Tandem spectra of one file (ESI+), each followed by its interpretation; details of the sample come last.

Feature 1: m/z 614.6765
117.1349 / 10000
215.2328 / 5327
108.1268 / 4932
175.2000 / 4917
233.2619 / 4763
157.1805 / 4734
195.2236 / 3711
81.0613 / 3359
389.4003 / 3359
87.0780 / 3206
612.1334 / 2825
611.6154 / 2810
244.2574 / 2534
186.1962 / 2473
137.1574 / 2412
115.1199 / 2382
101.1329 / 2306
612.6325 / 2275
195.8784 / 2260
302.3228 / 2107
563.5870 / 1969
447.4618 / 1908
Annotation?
Fragments with one fitting formula: 101.1329 C7H17+. No confident formula. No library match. Retention 9.6 min.

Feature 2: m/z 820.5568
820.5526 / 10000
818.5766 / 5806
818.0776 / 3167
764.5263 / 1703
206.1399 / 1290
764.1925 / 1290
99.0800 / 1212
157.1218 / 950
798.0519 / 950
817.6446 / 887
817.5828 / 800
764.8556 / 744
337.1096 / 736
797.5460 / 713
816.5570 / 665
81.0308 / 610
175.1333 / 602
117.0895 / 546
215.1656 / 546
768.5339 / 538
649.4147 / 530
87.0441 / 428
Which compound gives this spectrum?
Fragments with one fitting formula: 87.0441 C4H7O2+. No confident formula. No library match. Retention 9.6 min.

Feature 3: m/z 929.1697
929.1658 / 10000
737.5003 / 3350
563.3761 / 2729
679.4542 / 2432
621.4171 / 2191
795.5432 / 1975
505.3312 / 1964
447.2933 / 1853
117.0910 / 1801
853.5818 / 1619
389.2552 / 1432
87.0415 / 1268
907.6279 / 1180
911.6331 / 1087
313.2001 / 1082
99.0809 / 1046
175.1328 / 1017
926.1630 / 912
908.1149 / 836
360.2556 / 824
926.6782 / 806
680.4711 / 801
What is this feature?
Fragments with one fitting formula: 117.0910 C6H13O2+, 99.0809 C6H11O+. No confident formula. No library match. Retention 9.6 min.

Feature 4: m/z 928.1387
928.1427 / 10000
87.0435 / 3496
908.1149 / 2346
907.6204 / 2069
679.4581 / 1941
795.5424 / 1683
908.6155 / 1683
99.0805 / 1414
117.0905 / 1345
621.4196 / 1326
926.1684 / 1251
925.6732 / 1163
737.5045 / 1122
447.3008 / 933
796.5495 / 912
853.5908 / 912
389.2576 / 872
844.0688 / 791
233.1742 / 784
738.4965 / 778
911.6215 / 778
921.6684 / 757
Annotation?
Fragments with one fitting formula: 99.0805 C6H11O+, 87.0435 C4H7O2+. No confident formula. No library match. Retention 9.7 min.

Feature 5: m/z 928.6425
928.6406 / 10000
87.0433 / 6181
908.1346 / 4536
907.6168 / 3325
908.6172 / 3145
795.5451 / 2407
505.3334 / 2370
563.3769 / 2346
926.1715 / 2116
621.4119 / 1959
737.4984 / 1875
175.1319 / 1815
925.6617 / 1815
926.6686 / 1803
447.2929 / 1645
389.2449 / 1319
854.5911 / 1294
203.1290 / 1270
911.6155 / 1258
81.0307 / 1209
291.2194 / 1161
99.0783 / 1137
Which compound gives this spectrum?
Neutral losses: NH3 to 911.6155. Fragments with one fitting formula: 87.0433 C4H7O2+. No confident formula. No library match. Retention 9.7 min.

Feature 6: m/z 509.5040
254.2471 / 10000 (C16H32NO+)
509.5043 / 9272 (C32H65N2O2+ precursor)
282.2791 / 8325 (C18H36NO+)
142.9373 / 6377
271.2795 / 2642
255.2494 / 2013
281.2939 / 1912 (C18H37N2+)
299.3054 / 1912 (C18H39N2O+)
283.2835 / 1824
253.2595 / 1119
226.2151 / 805 (C14H28NO+)
310.3148 / 679
160.9504 / 667
85.1011 / 654 (C6H13+)
254.2107 / 654 (C15H28NO2+)
467.3487 / 654
506.5294 / 604
272.2786 / 541
506.3289 / 453
301.2903 / 428
306.6755 / 428
250.1555 / 390
Best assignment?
Tentatively N-[2-(tetradecanoylamino)ethyl]hexadecanamide, CCCCCCCCCCCCCCCC(=O)NCCNC(=O)CCCCCCCCCCCCC or a related isomer (C32H64N2O2, [M+H]+). Retention 9.7 min.
Structure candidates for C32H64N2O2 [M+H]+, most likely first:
  N-[2-(tetradecanoylamino)ethyl]hexadecanamide, CCCCCCCCCCCCCCCC(=O)NCCNC(=O)CCCCCCCCCCCCC (0.61)
  something else (0.39)

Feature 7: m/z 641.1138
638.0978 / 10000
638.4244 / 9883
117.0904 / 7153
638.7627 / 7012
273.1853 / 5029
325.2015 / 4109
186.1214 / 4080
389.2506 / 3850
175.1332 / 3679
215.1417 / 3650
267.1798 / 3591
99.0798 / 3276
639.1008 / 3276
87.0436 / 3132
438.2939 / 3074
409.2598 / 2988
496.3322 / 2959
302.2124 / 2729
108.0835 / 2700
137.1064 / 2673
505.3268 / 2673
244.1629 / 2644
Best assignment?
Tentative composition C30H25O16+. A better scan would help confirm this. Much of the strong signal is not assigned to this ion. Retention 9.7 min.

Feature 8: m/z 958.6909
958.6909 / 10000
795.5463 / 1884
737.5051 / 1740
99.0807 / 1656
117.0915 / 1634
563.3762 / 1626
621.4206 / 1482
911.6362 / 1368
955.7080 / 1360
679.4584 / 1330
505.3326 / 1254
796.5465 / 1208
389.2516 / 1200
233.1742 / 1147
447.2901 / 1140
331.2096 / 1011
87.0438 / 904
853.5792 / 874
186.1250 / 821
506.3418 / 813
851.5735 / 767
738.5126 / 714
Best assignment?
Fragments with one fitting formula: 117.0915 C6H13O2+, 99.0807 C6H11O+, 87.0438 C4H7O2+. No confident formula. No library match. Retention 9.7 min.

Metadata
Sample origin: Homo sapiens
Instrument: maXis
This injection: material: feces
Data set: Danone fermentation study
